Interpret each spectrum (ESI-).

add_spectrum(title="F1", prec_mz=371.1705, collision_energy=30, ions=[(361.0263, 36), (143.0716, 35, "C7H11O3-"), (87.0084, 71, "C3H3O3-"), (80.0847, 31), (59.0139, 100, "C2H3O2-")])
Call: Tentative composition C18H27O8-. Estimated probability 0.54. The spectrum may be mixed. tR 11.6 min.

add_spectrum(title="F2", prec_mz=301.1290, collision_energy=30, ions=[(301.1290, 47, "C14H21O7- precursor"), (87.0090, 27, "C3H3O3-"), (59.0137, 100, "C2H3O2-"), (52.9648, 20)])
Call: Tentative composition C14H21O7-. Estimated probability 0.88. The spectrum may be mixed. tR 11.6 min.

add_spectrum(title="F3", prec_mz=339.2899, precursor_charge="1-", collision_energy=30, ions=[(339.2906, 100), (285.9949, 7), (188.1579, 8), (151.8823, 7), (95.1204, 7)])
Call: Tentative composition C21H39O3-. tR 11.6 min.

add_spectrum(title="F4", prec_mz=804.5529, collision_energy=30, ions=[(731.5540, 6), (730.5406, 47), (466.2935, 5, "C22H45NO7P-"), (301.2149, 14), (295.2651, 12), (282.2543, 7), (281.2485, 82, "C18H33O2-"), (280.2284, 3), (269.2482, 62, "C17H33O2-"), (268.2362, 5), (267.2337, 8, "C17H31O2-"), (257.2286, 4), (254.2206, 5), (253.2504, 6), (253.2171, 100, "C16H29O2-"), (241.2170, 30, "C15H29O2-"), (224.0682, 6), (168.0434, 8, "C4H11NO4P-")])
Call: Probably PC 38:6, C46H80NO8P, as [M-H]-. Estimated probability 0.70. The spectrum may be mixed. tR 11.6 min.

add_spectrum(title="F5", prec_mz=313.2382, collision_energy=30, ions=[(313.2382, 60, "C18H33O4- precursor"), (113.0616, 17, "C6H9O2-"), (91.0220, 27), (87.0090, 30, "C3H3O3-"), (59.0138, 100, "C2H3O2-")])
Call: Tentative composition C18H33O4-. Estimated probability 0.57. The spectrum may be mixed. tR 11.6 min.

add_spectrum(title="F6", prec_mz=345.2278, collision_energy=30, ions=[(264.9661, 20), (113.0605, 22, "C6H9O2-"), (112.0659, 16), (87.0088, 40, "C3H3O3-"), (77.9374, 17), (59.0137, 100, "C2H3O2-"), (57.0348, 21, "C3H5O-")])
Call: Tentative composition C18H33O6-. Estimated probability 0.85. The spectrum may be mixed. tR 11.6 min.

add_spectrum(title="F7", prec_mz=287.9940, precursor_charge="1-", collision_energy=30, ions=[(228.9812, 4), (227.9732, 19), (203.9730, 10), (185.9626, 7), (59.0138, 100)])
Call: Precursor loses C2H4O2 to 227.9732. Formula candidates: C8H8N3O5P2-, score 0.68; C6H11NO8PS-, score 0.25. Top candidate: [M-H]- of C8H9N3O5P2. Under C8H8N3O5P2-: peaks explained: 227.9732 C6H4N3O3P2-, 203.9730 C4H4N3O3P2-, 59.0138 C2H3O2-. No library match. tR 11.6 min.

add_spectrum(title="F8", prec_mz=415.1967, collision_energy=30, ions=[(341.8064, 15), (155.0714, 15, "C8H11O3-"), (143.0719, 14, "C7H11O3-"), (97.0664, 13, "C6H9O-"), (87.0086, 23, "C3H3O3-"), (73.0288, 14, "C3H5O2-"), (59.0139, 100, "C2H3O2-")])
Call: Tentative composition C20H31O9-. Estimated probability 0.65. The spectrum may be mixed. tR 11.6 min.

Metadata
Sample origin: Caenorhabditis elegans
Instrument: Thermo Orbitrap ID-X Tribrid
This injection: medium: NGM plates with OP50, 51 mM NaCl; genotype: osm-8(dr170) ptr-23(dr180) double mutant; method: negative mode lipidomics, C18; material: whole worms (day 1 adults); time: day 1 adult; chromatography: Reversed phase; Thermo Accucore Vanquish C18+ UHPLC (100 x 2.1mm, 1.5um)
Project: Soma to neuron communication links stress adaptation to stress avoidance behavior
